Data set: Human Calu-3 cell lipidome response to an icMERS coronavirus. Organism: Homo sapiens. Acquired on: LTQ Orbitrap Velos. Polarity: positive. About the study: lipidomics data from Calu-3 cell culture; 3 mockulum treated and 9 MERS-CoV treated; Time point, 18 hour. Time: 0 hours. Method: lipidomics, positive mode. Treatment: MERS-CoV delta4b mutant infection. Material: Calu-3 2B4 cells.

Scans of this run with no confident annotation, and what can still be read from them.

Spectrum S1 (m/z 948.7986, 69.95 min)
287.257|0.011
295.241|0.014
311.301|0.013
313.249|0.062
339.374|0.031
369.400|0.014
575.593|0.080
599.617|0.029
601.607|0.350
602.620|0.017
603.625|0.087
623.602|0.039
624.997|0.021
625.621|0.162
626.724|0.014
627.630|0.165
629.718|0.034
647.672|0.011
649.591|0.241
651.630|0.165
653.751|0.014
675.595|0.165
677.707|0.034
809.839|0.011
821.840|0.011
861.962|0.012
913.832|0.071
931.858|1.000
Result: Best ion formula, uncertain: C61H106NO6+.

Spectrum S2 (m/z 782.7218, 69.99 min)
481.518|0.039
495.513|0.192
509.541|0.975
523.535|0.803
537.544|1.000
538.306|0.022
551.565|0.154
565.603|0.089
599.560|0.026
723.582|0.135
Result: Best ion formula, uncertain: C48H96NO6+.

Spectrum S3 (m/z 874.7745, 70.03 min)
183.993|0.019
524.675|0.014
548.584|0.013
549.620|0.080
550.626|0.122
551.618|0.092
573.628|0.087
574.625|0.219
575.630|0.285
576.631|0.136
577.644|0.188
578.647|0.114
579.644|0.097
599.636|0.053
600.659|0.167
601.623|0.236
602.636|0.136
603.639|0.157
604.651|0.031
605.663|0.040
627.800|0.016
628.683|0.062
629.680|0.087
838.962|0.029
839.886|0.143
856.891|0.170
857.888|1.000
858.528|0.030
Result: Best ion formula, uncertain: C55H102NO6+. The selected precursor is its M+2 isotope peak.
